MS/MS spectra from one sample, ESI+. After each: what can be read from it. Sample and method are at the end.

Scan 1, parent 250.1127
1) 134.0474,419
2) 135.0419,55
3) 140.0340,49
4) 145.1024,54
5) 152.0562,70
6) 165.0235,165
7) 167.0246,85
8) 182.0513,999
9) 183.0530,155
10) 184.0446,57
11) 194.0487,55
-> Neutral losses: C5H8 to 182.0513. Fragments with one fitting formula: 145.1024 C11H13+. No confident formula. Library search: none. Retention time: 268 s.

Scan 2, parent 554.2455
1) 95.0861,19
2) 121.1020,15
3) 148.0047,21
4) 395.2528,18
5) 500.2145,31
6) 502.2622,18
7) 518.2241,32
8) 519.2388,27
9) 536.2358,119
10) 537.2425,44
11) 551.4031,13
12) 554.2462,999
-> Neutral losses: H2O to 536.2358, 2 H2O to 518.2241, 3 H2O to 500.2145. Candidate ion formulas, none certain: C23H40NO14+ (78% of fragment height). The first would be C23H39NO14 as [M+H]+. Under C23H40NO14+: peaks explained: 536.2358 C23H38NO13+, 518.2241 C23H36NO12+, 500.2145 C23H34NO11+, 121.1020 C9H13+, 95.0861 C7H11+. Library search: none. Retention time: 268 s.

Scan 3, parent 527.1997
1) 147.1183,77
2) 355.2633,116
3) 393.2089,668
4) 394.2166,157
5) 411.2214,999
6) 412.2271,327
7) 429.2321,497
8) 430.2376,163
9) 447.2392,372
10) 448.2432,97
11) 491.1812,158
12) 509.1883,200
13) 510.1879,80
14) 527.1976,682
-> Neutral losses: 2 H2O to 491.1812. Fragments with one fitting formula: 147.1183 C11H15+. Candidate ion formulas, none certain: C23H35N4O6S2+ (84% of fragment height). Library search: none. Retention time: 284 s.

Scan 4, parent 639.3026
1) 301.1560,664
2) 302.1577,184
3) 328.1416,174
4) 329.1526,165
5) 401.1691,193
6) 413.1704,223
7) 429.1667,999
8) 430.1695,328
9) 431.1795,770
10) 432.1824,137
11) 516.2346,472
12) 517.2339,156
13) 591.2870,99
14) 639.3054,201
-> Candidate ion formulas, none certain: C33H43N4O9+ (97% of fragment height). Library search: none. Retention time: 291 s.

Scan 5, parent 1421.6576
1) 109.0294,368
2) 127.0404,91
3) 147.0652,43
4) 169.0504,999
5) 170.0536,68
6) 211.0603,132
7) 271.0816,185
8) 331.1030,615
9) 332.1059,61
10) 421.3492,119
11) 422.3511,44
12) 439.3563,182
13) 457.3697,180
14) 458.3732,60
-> Fragments with one fitting formula: 127.0404 C6H7O3+, 109.0294 C6H5O2+. No confident formula. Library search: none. Retention time: 295 s.

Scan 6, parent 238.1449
1) 91.0547,41 = C7H7+ loss of C6H13NO3
2) 94.0681,32
3) 109.0661,42 = C7H9O+ loss of C6H11NO2
4) 119.0865,97 = C9H11+ loss of C4H9NO3
5) 120.0823,42 = C8H10N+ loss of C5H10O3
6) 136.1138,221 = C9H14N+ loss of C4H6O3
7) 137.0960,43 = C9H13O+ loss of C4H7NO2
8) 148.0778,133
9) 149.0828,38
10) 150.1295,63 = C10H16N+ loss of C3H4O3
11) 178.1231,999 = C11H16NO+ loss of C2H4O2
12) 179.1279,82
13) 238.1444,96 = precursor
-> C13H20NO3+; most likely C13H19NO3 as [M+H]+. No structure assigned. Retention time: 299 s.

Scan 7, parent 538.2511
1) 166.0864,9 = C9H12NO2+
2) 447.2357,14
3) 502.2281,141 = C30H31FN2O4+•
4) 502.3291,9
5) 503.2334,45
6) 504.2324,11
7) 520.2407,160 = C30H32F2N3O3+ loss of H2O
8) 521.2480,55 = C30H33F2N3O3+•
9) 522.2379,38 = C30H32F2N2O4+•
10) 538.2511,999 = precursor
-> Tentative composition C30H34F2N3O4+. A better scan would help confirm this. Retention time: 299 s.
Ranked candidates for C30H33F2N3O4 [M+H]+: CC(C)(O)c1ccc(CN2CCC(c3ccc4ncc(C5CCC(=O)NC5=O)cc4c3F)C(C)(O)C2)cc1F, p=0.17; Cc1cccc(C(F)F)c1Oc1ccc(C(C)(C)O)cc1-c1cn(C)c(=O)c2[nH]c(C(=O)NC(C)(C)C)cc12, p=0.04; something else, p=0.79

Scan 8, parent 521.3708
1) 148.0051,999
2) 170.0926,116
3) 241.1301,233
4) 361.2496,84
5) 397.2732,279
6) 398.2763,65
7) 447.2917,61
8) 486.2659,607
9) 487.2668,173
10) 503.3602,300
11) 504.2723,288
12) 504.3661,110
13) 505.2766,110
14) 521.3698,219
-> The ion is C28H49N4O5+. A better scan would help confirm this. Much of the strong signal is not assigned to this ion. Retention time: 300 s.

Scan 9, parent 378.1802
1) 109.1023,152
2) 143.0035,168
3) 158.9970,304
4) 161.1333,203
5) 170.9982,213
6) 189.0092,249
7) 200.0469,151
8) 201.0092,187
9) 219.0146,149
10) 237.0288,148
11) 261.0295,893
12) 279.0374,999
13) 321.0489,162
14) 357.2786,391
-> Fragments with one fitting formula: 161.1333 C12H17+, 109.1023 C8H13+. No confident formula. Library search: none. Retention time: 302 s.

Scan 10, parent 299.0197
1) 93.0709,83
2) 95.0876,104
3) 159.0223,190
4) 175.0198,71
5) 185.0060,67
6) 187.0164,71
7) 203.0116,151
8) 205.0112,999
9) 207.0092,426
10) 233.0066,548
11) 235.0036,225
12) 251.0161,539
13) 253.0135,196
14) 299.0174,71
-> Likely metal adduct ion. Retention time: 302 s.

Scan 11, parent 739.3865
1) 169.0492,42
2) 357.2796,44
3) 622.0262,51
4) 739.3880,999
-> The ion is C36H60NaO14+. Another ion of the same compound would help confirm this. Retention time: 303 s.

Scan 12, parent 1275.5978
1) 109.0296,329 = C6H5O2+
2) 127.0408,74
3) 141.0181,50 = C6H5O4+
4) 169.0503,999 = C8H9O4+
5) 170.0532,77
6) 211.0607,117 = C10H11O5+
7) 271.0818,190 = C12H15O7+
8) 331.1025,576 = C14H19O9+
9) 332.1063,77
10) 421.3467,146 = C30H45O+
11) 439.3586,175 = C30H47O2+
12) 440.3596,60
13) 457.3680,131 = C30H49O3+
14) 458.3710,49
-> Likely Soyasaponin Af, CC(=O)OCC1OC(OC2C(O)COC(OC3C(O)C(C)(C)CC4C5=CCC6C7(C)CCC(OC8OC(C(=O)O)C(O)C(O)C8OC8OC(CO)C(O)C(O)C8O)C(C)(CO)C7CCC6(C)C5(C)CCC43C)C2O)C(OC(C)=O)C(OC(C)=O)C1OC(C)=O or a close isomer (C61H94O28, [M+H]+). Class: Organooxygen compounds. Retention time: 303 s.
Ranked candidates for C61H94O28 [M+H]+: Soyasaponin Af, CC(=O)OCC1OC(OC2C(O)COC(OC3C(O)C(C)(C)CC4C5=CCC6C7(C)CCC(OC8OC(C(=O)O)C(O)C(O)C8OC8OC(CO)C(O)C(O)C8O)C(C)(CO)C7CCC6(C)C5(C)CCC43C)C2O)C(OC(C)=O)C(OC(C)=O)C1OC(C)=O, p=0.78; something else, p=0.22

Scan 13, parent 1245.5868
1) 109.0294,351 = C6H5O2+
2) 127.0404,64 = C6H7O3+
3) 139.0396,61 = C7H7O3+
4) 141.0195,49 = C6H5O4+
5) 169.0505,999 = C8H9O4+
6) 170.0540,73
7) 211.0612,55 = C10H11O5+
8) 271.0815,170 = C12H15O7+
9) 331.1026,459 = C14H19O9+
10) 332.1037,80
11) 421.3501,112 = C30H45O+
12) 439.3571,186 = C30H47O2+
13) 457.3680,141 = C30H49O3+
14) 458.3693,51
-> [M+H]+ of C60H92O27; a weak lead is Soyasaponin Ah, CC(=O)OCC1OC(OC2C(O)COC(OC3C(O)C(C)(C)CC4C5=CCC6C7(C)CCC(OC8OC(C(=O)O)C(O)C(O)C8OC8OCC(O)C(O)C8O)C(C)(CO)C7CCC6(C)C5(C)CCC43C)C2O)C(OC(C)=O)C(OC(C)=O)C1OC(C)=O or something close to it. Class: Prenol lipids. Retention time: 305 s.
Ranked candidates for C60H92O27 [M+H]+: Soyasaponin Ah, CC(=O)OCC1OC(OC2C(O)COC(OC3C(O)C(C)(C)CC4C5=CCC6C7(C)CCC(OC8OC(C(=O)O)C(O)C(O)C8OC8OCC(O)C(O)C8O)C(C)(CO)C7CCC6(C)C5(C)CCC43C)C2O)C(OC(C)=O)C(OC(C)=O)C1OC(C)=O, p=0.69; something else, p=0.31

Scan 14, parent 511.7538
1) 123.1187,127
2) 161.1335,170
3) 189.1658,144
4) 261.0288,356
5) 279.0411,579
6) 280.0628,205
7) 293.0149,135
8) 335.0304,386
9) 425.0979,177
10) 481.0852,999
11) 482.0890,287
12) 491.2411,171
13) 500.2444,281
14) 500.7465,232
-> Fragments with one fitting formula: 161.1335 C12H17+. No confident formula. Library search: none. Retention time: 317 s.

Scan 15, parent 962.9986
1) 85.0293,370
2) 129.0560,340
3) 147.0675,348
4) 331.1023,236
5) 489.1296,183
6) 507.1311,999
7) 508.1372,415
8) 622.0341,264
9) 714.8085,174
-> Fragments with one fitting formula: 129.0560 C6H9O3+, 85.0293 C4H5O2+. No confident formula. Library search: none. Retention time: 317 s.

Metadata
Species: Acinonyx jubatus
Mass spectrometer: maXis
Treatment: Special Beef diet
Health: healthy
Material: feces
Dataset: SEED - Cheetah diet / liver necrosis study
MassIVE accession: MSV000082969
